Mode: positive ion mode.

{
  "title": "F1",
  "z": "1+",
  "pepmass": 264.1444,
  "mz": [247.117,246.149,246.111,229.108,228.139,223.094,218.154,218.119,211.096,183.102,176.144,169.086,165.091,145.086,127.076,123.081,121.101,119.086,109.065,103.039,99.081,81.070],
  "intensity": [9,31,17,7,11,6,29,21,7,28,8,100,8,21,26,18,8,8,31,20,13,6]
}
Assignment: Ion C11H22NO6+, likely [M+NH4]+ of C11H18O6; structure open. Confidence 0.76. Eluted at 1.4 min.
Annotated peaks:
81.070 = C6H9+ loss of C5H13NO6
99.081 = C6H11O+ loss of C5H11NO5
103.039 = C4H7O3+ loss of C7H15NO3
109.065 = C7H9O+ loss of C4H13NO5
119.086 = C9H11+ loss of C2H11NO6
127.076 = C7H11O2+ loss of C4H11NO4
145.086 = C7H13O3+ loss of C4H9NO3
165.091 = C10H13O2+ loss of CH9NO4
169.086 = C9H13O3+ loss of C2H9NO3
183.102 = C10H15O3+ loss of CH7NO3
211.096 = C11H15O4+ loss of 2 H2O + NH3
229.108 = C11H17O5+ loss of H2O + NH3

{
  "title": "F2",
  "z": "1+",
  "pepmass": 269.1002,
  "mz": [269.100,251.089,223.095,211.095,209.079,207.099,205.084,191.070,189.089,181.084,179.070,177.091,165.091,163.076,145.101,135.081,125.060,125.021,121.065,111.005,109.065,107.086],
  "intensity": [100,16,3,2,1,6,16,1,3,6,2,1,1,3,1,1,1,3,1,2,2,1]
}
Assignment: Ion C11H18NaO6+, likely [M+Na]+ of C11H18O6; structure open. Confidence 0.90. Eluted at 1.4 min.
Annotated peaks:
107.086 = C8H11+ loss of C3H7NaO6
109.065 = C7H9O+ loss of C4H9NaO5
111.005 = C3H4NaO3+ loss of C8H14O3
121.065 = C8H9O+ loss of C3H9NaO5
125.021 = C4H6NaO3+ loss of C7H12O3
125.060 = C7H9O2+ loss of C4H9NaO4
135.081 = C9H11O+ loss of C2H7NaO5
163.076 = C10H11O2+ loss of CH7NaO4
165.091 = C10H13O2+ loss of CH5NaO4
177.091 = C11H13O2+ loss of H5NaO4
179.070 = C10H11O3+ loss of CH7NaO3
181.084 = C8H14NaO3+ loss of C3H4O3
189.089 = C10H14NaO2+ loss of CH4O4
191.070 = C11H11O3+ loss of H7NaO3
205.084 = C10H14NaO3+ loss of CH2O2 + H2O
207.099 = C10H16NaO3+ loss of CH2O3
209.079 = C9H14NaO4+ loss of C2H4O2
211.095 = C9H16NaO4+ loss of C2H2O2
223.095 = C10H16NaO4+ loss of CH2O2
251.089 = C11H16NaO5+ loss of H2O
269.100 = C11H18NaO6+ (precursor)

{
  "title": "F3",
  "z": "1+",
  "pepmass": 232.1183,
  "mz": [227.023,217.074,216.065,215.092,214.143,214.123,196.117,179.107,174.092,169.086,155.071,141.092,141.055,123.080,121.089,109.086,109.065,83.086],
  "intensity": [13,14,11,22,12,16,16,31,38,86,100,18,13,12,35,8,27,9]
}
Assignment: Best ion formula, uncertain: C10H18NO5+. This scan alone may not settle the call. Confidence 0.82. Eluted at 1.6 min.
Annotated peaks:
83.086 = C6H11+ loss of C4H7NO5
109.065 = C7H9O+ loss of C3H9NO4
141.055 = C7H9O3+ loss of C3H9NO2
141.092 = C8H13O2+ loss of C2H5NO3
155.071 = C8H11O3+ loss of C2H7NO2
169.086 = C9H13O3+ loss of CH5NO2
215.092 = C10H15O5+ loss of NH3

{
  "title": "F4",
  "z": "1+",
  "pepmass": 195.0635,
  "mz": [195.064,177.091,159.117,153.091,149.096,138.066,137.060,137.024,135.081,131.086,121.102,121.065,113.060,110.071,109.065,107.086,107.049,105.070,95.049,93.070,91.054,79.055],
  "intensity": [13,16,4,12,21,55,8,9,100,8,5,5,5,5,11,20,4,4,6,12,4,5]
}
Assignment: Best ion formula, uncertain: C8H12NaO4+. Eluted at 1.8 min.

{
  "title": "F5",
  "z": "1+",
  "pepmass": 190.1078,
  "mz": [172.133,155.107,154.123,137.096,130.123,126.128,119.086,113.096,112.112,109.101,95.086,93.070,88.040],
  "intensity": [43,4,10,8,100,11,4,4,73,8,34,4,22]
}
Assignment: Best ion formula, uncertain: C8H16NO4+. Class: Carboxylic acids and derivatives. Confidence 0.81. Eluted at 1.8 min.
Annotated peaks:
88.040 = C3H6NO2+ loss of C5H10O2
95.086 = C7H11+ loss of CH5NO4
112.112 = C7H14N+ loss of CH2O4

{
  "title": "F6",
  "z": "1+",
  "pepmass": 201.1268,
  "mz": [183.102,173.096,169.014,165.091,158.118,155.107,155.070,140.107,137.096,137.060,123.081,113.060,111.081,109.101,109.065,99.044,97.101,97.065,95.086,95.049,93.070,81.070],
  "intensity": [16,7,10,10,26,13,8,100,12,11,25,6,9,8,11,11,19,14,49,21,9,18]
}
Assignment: Best ion formula, uncertain: C14H17O+. The call may need more than this one scan. Much of the strong signal is not assigned to this ion. Eluted at 1.9 min.

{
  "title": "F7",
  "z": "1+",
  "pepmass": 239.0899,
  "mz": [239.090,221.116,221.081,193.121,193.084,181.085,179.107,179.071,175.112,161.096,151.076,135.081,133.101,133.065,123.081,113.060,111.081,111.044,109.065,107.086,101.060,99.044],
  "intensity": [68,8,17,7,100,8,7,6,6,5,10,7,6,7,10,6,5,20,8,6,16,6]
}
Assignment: Ion C10H16NaO5+, likely [M+Na]+ of C10H16O5; structure open. Confidence 0.89. Eluted at 2.1 min.
Annotated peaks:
99.044 = C5H7O2+ loss of C5H9NaO3
101.060 = C5H9O2+ loss of C5H7NaO3
107.086 = C8H11+ loss of C2H5NaO5
109.065 = C7H9O+ loss of C3H7NaO4
111.044 = C6H7O2+ loss of C4H9NaO3
111.081 = C7H11O+ loss of C3H5NaO4
113.060 = C6H9O2+ loss of C4H7NaO3
133.065 = C9H9O+ loss of CH7NaO4
135.081 = C9H11O+ loss of CH5NaO4
151.076 = C9H11O2+ loss of CH5NaO3
179.071 = C10H11O3+ loss of H5NaO2
193.084 = C9H14NaO3+ loss of CH2O2
239.090 = C10H16NaO5+ (precursor)

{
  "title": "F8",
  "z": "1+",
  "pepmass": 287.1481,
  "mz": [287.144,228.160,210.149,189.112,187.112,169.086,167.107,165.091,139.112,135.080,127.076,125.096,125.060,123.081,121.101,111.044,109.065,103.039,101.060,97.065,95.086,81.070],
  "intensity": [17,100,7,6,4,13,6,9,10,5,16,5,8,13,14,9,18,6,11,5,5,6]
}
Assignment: Fragments with one fitting formula: 139.112 C9H15O+, 127.076 C7H11O2+, 125.060 C7H9O2+, 111.044 C6H7O2+, 109.065 C7H9O+, 103.039 C4H7O3+, 101.060 C5H9O2+, 97.065 C6H9O+, 95.086 C7H11+, 81.070 C6H9+. Eluted at 2.2 min.

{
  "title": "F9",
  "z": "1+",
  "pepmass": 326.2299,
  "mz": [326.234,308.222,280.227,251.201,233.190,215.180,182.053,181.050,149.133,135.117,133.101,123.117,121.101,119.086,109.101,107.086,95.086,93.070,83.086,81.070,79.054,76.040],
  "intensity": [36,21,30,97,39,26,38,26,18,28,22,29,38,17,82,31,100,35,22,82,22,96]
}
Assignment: Fragments with one fitting formula: 123.117 C9H15+, 119.086 C9H11+, 109.101 C8H13+, 107.086 C8H11+, 95.086 C7H11+, 93.070 C7H9+, 83.086 C6H11+, 81.070 C6H9+, 79.054 C6H7+, 76.040 C2H6NO2+. Eluted at 3.3 min.

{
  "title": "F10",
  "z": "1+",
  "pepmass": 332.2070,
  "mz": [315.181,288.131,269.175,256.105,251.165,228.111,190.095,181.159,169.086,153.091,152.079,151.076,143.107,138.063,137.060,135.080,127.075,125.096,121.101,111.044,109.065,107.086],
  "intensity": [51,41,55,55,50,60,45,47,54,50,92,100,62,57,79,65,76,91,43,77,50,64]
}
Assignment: Ion C16H30NO6+, likely [M+NH4]+ of C16H26O6; structure open. Confidence 0.79. Eluted at 3.4 min.
Annotated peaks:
107.086 = C8H11+
109.065 = C7H9O+
111.044 = C6H7O2+
125.096 = C8H13O+
127.075 = C7H11O2+
135.080 = C9H11O+ loss of C7H19NO5
137.060 = C8H9O2+ loss of C8H21NO4
143.107 = C8H15O2+ loss of C8H15NO4
151.076 = C9H11O2+ loss of C7H19NO4
153.091 = C9H13O2+ loss of C7H17NO4
169.086 = C9H13O3+ loss of C7H17NO3
181.159 = C12H21O+ loss of C4H9NO5
251.165 = C15H23O3+ loss of CH7NO3
269.175 = C15H25O4+ loss of CH5NO2
315.181 = C16H27O6+ loss of NH3

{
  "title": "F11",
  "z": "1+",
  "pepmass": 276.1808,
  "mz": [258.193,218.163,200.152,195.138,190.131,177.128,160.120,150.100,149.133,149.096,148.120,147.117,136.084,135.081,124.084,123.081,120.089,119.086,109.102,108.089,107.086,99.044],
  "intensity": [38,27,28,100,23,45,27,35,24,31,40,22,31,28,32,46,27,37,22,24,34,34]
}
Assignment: Best ion formula, uncertain: C13H26NO5+. Confidence 0.58. Eluted at 3.4 min.
Annotated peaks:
99.044 = C5H7O2+ loss of C8H19NO3
107.086 = C8H11+ loss of C5H15NO5
109.102 = C8H13+ loss of C5H13NO5
119.086 = C9H11+ loss of C4H15NO5
135.081 = C9H11O+ loss of C4H15NO4
147.117 = C11H15+ loss of C2H11NO5
149.096 = C10H13O+ loss of C3H13NO4
149.133 = C11H17+ loss of C2H9NO5
177.128 = C12H17O+ loss of CH9NO4
195.138 = C12H19O2+ loss of CH7NO3

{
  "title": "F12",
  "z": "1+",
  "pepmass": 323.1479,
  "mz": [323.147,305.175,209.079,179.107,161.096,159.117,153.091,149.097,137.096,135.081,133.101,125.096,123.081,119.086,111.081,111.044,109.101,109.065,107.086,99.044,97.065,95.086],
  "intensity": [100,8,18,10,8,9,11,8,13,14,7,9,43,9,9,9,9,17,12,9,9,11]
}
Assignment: Best ion formula, uncertain: C15H24NaO6+. This ion alone may not settle the call. Confidence 0.66. Eluted at 3.5 min.
Annotated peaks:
95.086 = C7H11+
97.065 = C6H9O+
99.044 = C5H7O2+
107.086 = C8H11+
109.065 = C7H9O+
109.101 = C8H13+
111.044 = C6H7O2+
111.081 = C7H11O+
119.086 = C9H11+
125.096 = C8H13O+ loss of C7H11NaO5
133.101 = C10H13+ loss of C5H11NaO6
135.081 = C9H11O+ loss of C6H13NaO5
137.096 = C9H13O+ loss of C6H11NaO5
149.097 = C10H13O+ loss of C5H11NaO5
153.091 = C9H13O2+ loss of C6H11NaO4
159.117 = C12H15+ loss of C3H9NaO6
161.096 = C11H13O+ loss of C4H11NaO5
179.107 = C11H15O2+ loss of C4H9NaO4
209.079 = C9H14NaO4+ loss of C6H10O2
323.147 = C15H24NaO6+ (precursor)

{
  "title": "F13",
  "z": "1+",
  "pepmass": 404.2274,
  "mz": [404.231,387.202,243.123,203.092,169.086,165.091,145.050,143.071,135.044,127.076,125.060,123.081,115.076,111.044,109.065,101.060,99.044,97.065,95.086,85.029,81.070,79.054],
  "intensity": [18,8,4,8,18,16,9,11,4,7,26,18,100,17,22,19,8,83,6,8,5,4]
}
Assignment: Ion C19H34NO8+, likely [M+NH4]+ of C19H30O8; structure open. Confidence 0.89. Eluted at 3.5 min.
Annotated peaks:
81.070 = C6H9+
85.029 = C4H5O2+
95.086 = C7H11+
97.065 = C6H9O+
99.044 = C5H7O2+
101.060 = C5H9O2+
109.065 = C7H9O+
111.044 = C6H7O2+
115.076 = C6H11O2+
125.060 = C7H9O2+
127.076 = C7H11O2+
135.044 = C8H7O2+
143.071 = C7H11O3+
145.050 = C6H9O4+
165.091 = C10H13O2+
169.086 = C9H13O3+
203.092 = C9H15O5+
243.123 = C12H19O5+ loss of C7H15NO3
387.202 = C19H31O8+ loss of NH3
404.231 = C19H34NO8+ (precursor)

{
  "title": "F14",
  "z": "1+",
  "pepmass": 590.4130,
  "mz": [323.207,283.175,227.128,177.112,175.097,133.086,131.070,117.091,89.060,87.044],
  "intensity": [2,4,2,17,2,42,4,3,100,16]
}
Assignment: Ion C27H60NO12+, likely [M+NH4]+ of C27H56O12; structure open. Confidence 0.77. Eluted at 3.7 min.
Annotated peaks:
87.044 = C4H7O2+
89.060 = C4H9O2+
131.070 = C6H11O3+
133.086 = C6H13O3+
177.112 = C8H17O4+
283.175 = C12H27O7+
Candidates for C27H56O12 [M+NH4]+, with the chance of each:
CC(CO)OCC(C)OCC(C)OCC(C)OCC(C)OCCOCCOCCOCCOCCOCCO (in silico) (0.13)
CCC(C)COCCOCCOCCOCCOCCOCCOCCOCCOCCOCCOCCO (0.07)
CCCCCOCCOCCOCCOCCOCCOCCOCCOCCOCCOCCOCCO (0.03)
none of these (0.77)

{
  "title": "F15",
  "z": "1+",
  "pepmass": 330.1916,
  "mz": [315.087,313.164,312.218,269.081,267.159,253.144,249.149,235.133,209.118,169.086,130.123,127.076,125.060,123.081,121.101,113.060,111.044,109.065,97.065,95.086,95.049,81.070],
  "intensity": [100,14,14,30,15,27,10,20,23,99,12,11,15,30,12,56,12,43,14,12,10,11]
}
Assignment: Ion C16H28NO6+, likely [M+NH4]+ of C16H24O6; structure open. Confidence 0.97. Eluted at 3.8 min.
Annotated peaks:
81.070 = C6H9+
95.049 = C6H7O+
95.086 = C7H11+
97.065 = C6H9O+
109.065 = C7H9O+
111.044 = C6H7O2+
113.060 = C6H9O2+
125.060 = C7H9O2+
127.076 = C7H11O2+
169.086 = C9H13O3+ loss of C7H15NO3
209.118 = C12H17O3+ loss of C4H11NO3
235.133 = C14H19O3+ loss of C2H9NO3
249.149 = C15H21O3+ loss of CH7NO3
253.144 = C14H21O4+ loss of C2H7NO2
267.159 = C15H23O4+ loss of CH5NO2

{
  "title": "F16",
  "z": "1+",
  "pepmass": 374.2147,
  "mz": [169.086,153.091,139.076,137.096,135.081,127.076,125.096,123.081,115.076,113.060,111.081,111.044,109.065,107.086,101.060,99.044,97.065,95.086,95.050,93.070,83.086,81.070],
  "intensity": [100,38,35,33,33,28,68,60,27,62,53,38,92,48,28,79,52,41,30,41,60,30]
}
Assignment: Fragments with one fitting formula: 137.096 C9H13O+, 135.081 C9H11O+, 127.076 C7H11O2+, 125.096 C8H13O+, 115.076 C6H11O2+, 113.060 C6H9O2+, 111.081 C7H11O+, 111.044 C6H7O2+, 109.065 C7H9O+, 107.086 C8H11+, 101.060 C5H9O2+, 99.044 C5H7O2+, 97.065 C6H9O+, 95.086 C7H11+, 95.050 C6H7O+, 93.070 C7H9+, 83.086 C6H11+, 81.070 C6H9+. Eluted at 3.9 min.

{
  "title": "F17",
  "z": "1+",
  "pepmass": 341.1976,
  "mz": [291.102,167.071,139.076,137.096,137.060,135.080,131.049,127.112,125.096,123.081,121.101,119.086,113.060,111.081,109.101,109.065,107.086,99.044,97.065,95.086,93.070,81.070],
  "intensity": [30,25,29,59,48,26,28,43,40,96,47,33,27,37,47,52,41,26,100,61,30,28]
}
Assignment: Best ion formula, uncertain: C18H29O6+. Confidence 0.80. Eluted at 3.9 min.
Annotated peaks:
81.070 = C6H9+
93.070 = C7H9+
95.086 = C7H11+
97.065 = C6H9O+
99.044 = C5H7O2+
107.086 = C8H11+
109.065 = C7H9O+
109.101 = C8H13+
111.081 = C7H11O+
113.060 = C6H9O2+
119.086 = C9H11+
125.096 = C8H13O+
127.112 = C8H15O+
131.049 = C9H7O+
135.080 = C9H11O+
137.060 = C8H9O2+
137.096 = C9H13O+
139.076 = C8H11O2+
167.071 = C9H11O3+ loss of C9H18O3

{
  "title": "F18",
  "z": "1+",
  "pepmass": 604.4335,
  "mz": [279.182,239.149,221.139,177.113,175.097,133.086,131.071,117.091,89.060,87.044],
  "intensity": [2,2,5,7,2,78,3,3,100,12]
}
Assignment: Fragments with one fitting formula: 133.086 C6H13O3+, 89.060 C4H9O2+, 87.044 C4H7O2+. Formula candidates: C32H63NO7P+ 0.36. Eluted at 4.0 min.

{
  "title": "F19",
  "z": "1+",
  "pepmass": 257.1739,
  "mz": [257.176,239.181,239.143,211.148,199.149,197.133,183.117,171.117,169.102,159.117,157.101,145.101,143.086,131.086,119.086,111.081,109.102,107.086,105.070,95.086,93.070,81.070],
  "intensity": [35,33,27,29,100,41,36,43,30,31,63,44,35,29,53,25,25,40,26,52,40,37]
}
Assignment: Fragments with one fitting formula: 111.081 C7H11O+, 109.102 C8H13+, 107.086 C8H11+, 95.086 C7H11+, 93.070 C7H9+, 81.070 C6H9+. Eluted at 4.3 min.

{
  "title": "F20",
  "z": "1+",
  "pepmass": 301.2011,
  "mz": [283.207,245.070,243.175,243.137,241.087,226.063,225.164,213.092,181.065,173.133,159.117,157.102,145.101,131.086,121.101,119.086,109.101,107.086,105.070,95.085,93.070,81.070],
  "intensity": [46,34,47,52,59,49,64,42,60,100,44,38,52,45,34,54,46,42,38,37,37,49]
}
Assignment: Best ion formula, uncertain: C16H29O5+. This scan alone may not settle the call. Confidence 0.89. Eluted at 4.4 min.
Annotated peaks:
81.070 = C6H9+
93.070 = C7H9+
95.085 = C7H11+
105.070 = C8H9+ loss of C8H20O5
107.086 = C8H11+ loss of C8H18O5
109.101 = C8H13+ loss of C8H16O5
119.086 = C9H11+ loss of C7H18O5
131.086 = C10H11+ loss of C6H18O5
145.101 = C11H13+ loss of C5H16O5
157.102 = C12H13+ loss of C4H16O5
159.117 = C12H15+ loss of C4H14O5
173.133 = C13H17+ loss of C3H12O5

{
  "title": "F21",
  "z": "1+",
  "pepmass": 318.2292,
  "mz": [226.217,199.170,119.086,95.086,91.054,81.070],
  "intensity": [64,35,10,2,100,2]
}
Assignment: Fragments with one fitting formula: 91.054 C7H7+. Formula candidates: C16H32NO5+ 0.37. Eluted at 4.4 min.

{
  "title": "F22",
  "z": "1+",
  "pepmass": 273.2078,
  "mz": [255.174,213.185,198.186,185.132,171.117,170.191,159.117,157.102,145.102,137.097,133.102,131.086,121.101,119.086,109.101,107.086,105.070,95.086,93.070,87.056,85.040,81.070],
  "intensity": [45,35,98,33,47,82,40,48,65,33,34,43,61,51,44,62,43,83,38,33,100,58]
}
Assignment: Best ion formula, uncertain: C15H29O4+. This scan alone may not settle the call. Confidence 0.65. Eluted at 4.5 min.
Annotated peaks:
81.070 = C6H9+ loss of C9H20O4
93.070 = C7H9+ loss of C8H20O4
95.086 = C7H11+ loss of C8H18O4
105.070 = C8H9+ loss of C7H20O4
107.086 = C8H11+ loss of C7H18O4
109.101 = C8H13+ loss of C7H16O4
119.086 = C9H11+ loss of C6H18O4
131.086 = C10H11+ loss of C5H18O4
133.102 = C10H13+ loss of C5H16O4
137.097 = C9H13O+ loss of C6H16O3
145.102 = C11H13+ loss of C4H16O4
157.102 = C12H13+ loss of C3H16O4
159.117 = C12H15+ loss of C3H14O4
171.117 = C13H15+ loss of C2H14O4
185.132 = C14H17+ loss of CH12O4
213.185 = C13H25O2+ loss of C2H4O2

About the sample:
Organism listed for the study: Homo sapiens
MS platform: Q Exactive
Sample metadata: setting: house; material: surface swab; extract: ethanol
Dataset: Homechem LCMS data
